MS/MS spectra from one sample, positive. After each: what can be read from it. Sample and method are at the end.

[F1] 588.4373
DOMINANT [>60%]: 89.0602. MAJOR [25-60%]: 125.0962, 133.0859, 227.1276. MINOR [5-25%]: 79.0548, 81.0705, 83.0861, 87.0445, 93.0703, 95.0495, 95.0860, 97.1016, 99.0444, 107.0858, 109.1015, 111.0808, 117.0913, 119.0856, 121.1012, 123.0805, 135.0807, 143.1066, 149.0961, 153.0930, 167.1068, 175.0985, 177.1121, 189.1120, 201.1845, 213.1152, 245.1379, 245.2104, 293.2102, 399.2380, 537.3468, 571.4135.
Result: Fragments with one fitting formula: 143.1066 C8H15O2+, 133.0859 C6H13O3+, 119.0856 C9H11+, 117.0913 C6H13O2+, 111.0808 C7H11O+, 109.1015 C8H13+, 107.0858 C8H11+, 99.0444 C5H7O2+, 97.1016 C7H13+, 95.0860 C7H11+, 95.0495 C6H7O+, 93.0703 C7H9+, 89.0602 C4H9O2+, 87.0445 C4H7O2+, 83.0861 C6H11+, 81.0705 C6H9+, 79.0548 C6H7+. It comes off at 290 s.

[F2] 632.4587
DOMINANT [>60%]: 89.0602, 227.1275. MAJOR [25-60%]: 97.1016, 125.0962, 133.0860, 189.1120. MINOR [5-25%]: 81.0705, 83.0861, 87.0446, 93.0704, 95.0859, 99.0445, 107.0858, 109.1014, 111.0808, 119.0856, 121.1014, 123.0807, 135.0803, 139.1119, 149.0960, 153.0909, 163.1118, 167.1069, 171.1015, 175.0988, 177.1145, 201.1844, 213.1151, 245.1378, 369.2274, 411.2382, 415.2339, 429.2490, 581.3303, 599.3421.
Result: C30H66NO12+; most likely C30H62O12 as [M+NH4]+. No structure assigned. This scan alone may not settle the call. Confidence 0.72. It comes off at 291 s.
Peaks: 245.1378: C12H21O5+ | 227.1275: C12H19O4+ | 213.1151: C14H15NO+• | 201.1844: C12H25O2+ | 189.1120: C9H17O4+ | 177.1145: C11H15NO+• | 171.1015: C9H15O3+ | 167.1069: C10H15O2+ | 163.1118: C11H15O+ | 153.0909: C9H13O2+ | 139.1119: C9H15O+ | 133.0860: C6H13O3+ | 119.0856: C9H11+ | 111.0808: C7H11O+ | 109.1014: C8H13+ | 107.0858: C8H11+ | 99.0445: C5H7O2+ | 97.1016: C7H13+ | 95.0859: C7H11+ | 93.0704: C7H9+ | 89.0602: C4H9O2+ | 87.0446: C4H7O2+ | 83.0861: C6H11+ | 81.0705: C6H9+
Possible structures for C30H62O12 [M+NH4]+ (probability): CCCCCCCCOCCOCCOCCOCCOCCOCCOCCOCCOCCOCCOCCO: 27% | not listed: 73%

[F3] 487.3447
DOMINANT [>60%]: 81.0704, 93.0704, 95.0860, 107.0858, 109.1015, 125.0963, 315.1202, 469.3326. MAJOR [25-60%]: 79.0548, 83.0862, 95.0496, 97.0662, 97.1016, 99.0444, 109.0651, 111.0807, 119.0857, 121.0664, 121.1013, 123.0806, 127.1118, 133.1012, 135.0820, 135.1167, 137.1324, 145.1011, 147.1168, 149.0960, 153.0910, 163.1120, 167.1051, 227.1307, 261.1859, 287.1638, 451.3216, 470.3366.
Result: Fragments with one fitting formula: 163.1120 C11H15O+, 147.1168 C11H15+, 145.1011 C11H13+, 137.1324 C10H17+, 135.1167 C10H15+, 133.1012 C10H13+, 127.1118 C8H15O+, 119.0857 C9H11+, 111.0807 C7H11O+, 109.1015 C8H13+, 109.0651 C7H9O+, 107.0858 C8H11+, 99.0444 C5H7O2+, 97.1016 C7H13+, 95.0860 C7H11+, 95.0496 C6H7O+, 93.0704 C7H9+, 83.0862 C6H11+, 81.0704 C6H9+, 79.0548 C6H7+. It comes off at 292 s.

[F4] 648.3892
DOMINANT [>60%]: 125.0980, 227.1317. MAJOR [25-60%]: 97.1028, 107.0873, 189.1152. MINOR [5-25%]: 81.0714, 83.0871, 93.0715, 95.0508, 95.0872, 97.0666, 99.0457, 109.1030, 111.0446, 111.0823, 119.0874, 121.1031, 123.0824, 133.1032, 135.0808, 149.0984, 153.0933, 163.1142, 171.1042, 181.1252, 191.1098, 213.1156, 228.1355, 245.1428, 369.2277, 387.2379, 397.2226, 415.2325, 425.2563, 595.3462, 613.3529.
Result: Precursor loses H2O + NH3 to 613.3529. Fragments with one fitting formula: 111.0446 C6H7O2+. It comes off at 292 s.

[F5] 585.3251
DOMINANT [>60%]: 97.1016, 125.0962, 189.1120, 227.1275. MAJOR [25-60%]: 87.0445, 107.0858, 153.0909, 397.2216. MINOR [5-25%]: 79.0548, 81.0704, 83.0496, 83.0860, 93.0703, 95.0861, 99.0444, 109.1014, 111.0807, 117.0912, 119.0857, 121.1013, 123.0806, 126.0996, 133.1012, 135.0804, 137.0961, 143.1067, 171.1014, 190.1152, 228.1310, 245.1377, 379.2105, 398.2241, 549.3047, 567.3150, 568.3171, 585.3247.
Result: Best ion formula, uncertain: C30H49O11+. It comes off at 292 s.
Peaks: 585.3247: precursor | 567.3150: C30H47O10+ (H2O lost) | 549.3047: C30H45O9+ (2 H2O lost) | 397.2216: C21H33O7+ (C9H16O4 lost) | 379.2105: C21H31O6+ | 245.1377: C12H21O5+ | 227.1275: C12H19O4+ | 189.1120: C9H17O4+ | 171.1014: C9H15O3+ | 153.0909: C9H13O2+ | 143.1067: C8H15O2+ | 137.0961: C9H13O+ | 133.1012: C10H13+ | 119.0857: C9H11+ | 117.0912: C6H13O2+ | 111.0807: C7H11O+ | 109.1014: C8H13+ | 107.0858: C8H11+ | 99.0444: C5H7O2+ | 97.1016: C7H13+ | 95.0861: C7H11+ | 93.0703: C7H9+ | 87.0445: C4H7O2+ | 83.0860: C6H11+ | 83.0496: C5H7O+ | 81.0704: C6H9+ | 79.0548: C6H7+

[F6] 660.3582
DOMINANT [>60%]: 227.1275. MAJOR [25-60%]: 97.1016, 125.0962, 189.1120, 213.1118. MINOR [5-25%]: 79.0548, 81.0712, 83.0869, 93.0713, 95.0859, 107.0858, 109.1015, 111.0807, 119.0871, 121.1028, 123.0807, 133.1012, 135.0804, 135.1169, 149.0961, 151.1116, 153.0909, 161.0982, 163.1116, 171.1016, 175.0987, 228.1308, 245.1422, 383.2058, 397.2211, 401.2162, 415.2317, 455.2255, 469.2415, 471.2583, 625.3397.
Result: Best ion formula, uncertain: C32H54NO13+. The call may need more than this one scan. Confidence 0.60. It comes off at 293 s.
Peaks: 471.2583: C24H39O9+ (C8H15NO4 lost) | 415.2317: C21H35O8+ | 401.2162: C20H33O8+ | 397.2211: C21H33O7+ | 383.2058: C20H31O7+ | 227.1275: C12H19O4+ | 213.1118: C11H17O4+ | 189.1120: C9H17O4+ | 175.0987: C11H13NO+• | 171.1016: C9H15O3+ | 163.1116: C11H15O+ | 153.0909: C9H13O2+ | 151.1116: C10H15O+ | 135.1169: C10H15+ | 133.1012: C10H13+ | 111.0807: C7H11O+ | 109.1015: C8H13+ | 107.0858: C8H11+ | 97.1016: C7H13+ | 95.0859: C7H11+ | 79.0548: C6H7+

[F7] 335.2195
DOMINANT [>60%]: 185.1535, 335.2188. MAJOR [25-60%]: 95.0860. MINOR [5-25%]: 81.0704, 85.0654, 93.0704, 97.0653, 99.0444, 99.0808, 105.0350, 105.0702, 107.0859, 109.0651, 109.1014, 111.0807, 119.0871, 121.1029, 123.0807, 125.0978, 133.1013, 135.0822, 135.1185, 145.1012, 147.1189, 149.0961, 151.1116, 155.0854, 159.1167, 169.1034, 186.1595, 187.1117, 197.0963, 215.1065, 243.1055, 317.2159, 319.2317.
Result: C18H32NaO4+; most likely C18H32O4 as [M+Na]+. No structure assigned. This scan alone may not settle the call. Confidence 0.74. It comes off at 293 s.
Peaks: 335.2188: precursor | 185.1535: C11H21O2+ (C7H11NaO2 lost) | 159.1167: C12H15+ (C6H17NaO4 lost) | 155.0854: C12H11+ (C6H21NaO4 lost) | 151.1116: C10H15O+ (C8H17NaO3 lost) | 145.1012: C11H13+ (C7H19NaO4 lost) | 133.1013: C10H13+ | 111.0807: C7H11O+ | 109.1014: C8H13+ | 109.0651: C7H9O+ | 107.0859: C8H11+ | 105.0702: C8H9+ | 99.0808: C6H11O+ | 99.0444: C5H7O2+ | 97.0653: C6H9O+ | 95.0860: C7H11+ | 93.0704: C7H9+ | 85.0654: C5H9O+ | 81.0704: C6H9+

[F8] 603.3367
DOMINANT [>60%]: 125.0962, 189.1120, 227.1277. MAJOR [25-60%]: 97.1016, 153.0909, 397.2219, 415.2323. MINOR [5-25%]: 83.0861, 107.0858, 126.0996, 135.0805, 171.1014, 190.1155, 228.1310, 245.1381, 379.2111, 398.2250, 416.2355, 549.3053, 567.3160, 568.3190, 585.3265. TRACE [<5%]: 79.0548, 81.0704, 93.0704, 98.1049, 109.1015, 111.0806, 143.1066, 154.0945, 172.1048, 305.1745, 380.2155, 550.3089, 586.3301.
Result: Best ion formula, uncertain: C30H51O12+. It comes off at 293 s.
Peaks: 585.3265: C30H49O11+ (H2O lost) | 567.3160: C30H47O10+ (2 H2O lost) | 549.3053: C30H45O9+ (3 H2O lost) | 415.2323: C21H35O8+ (C9H16O4 lost) | 397.2219: C21H33O7+ | 379.2111: C21H31O6+ | 245.1381: C12H21O5+ | 227.1277: C12H19O4+ | 189.1120: C9H17O4+ | 171.1014: C9H15O3+ | 153.0909: C9H13O2+ | 143.1066: C8H15O2+ | 107.0858: C8H11+ | 97.1016: C7H13+ | 83.0861: C6H11+ | 81.0704: C6H9+ | 79.0548: C6H7+

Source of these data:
Listed for the study as a whole: Homo sapiens, environmental samples
Instrument: Orbitrap (Q-Exactive)
Study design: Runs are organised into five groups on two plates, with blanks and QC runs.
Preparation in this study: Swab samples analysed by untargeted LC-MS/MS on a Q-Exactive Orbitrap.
Material: swab
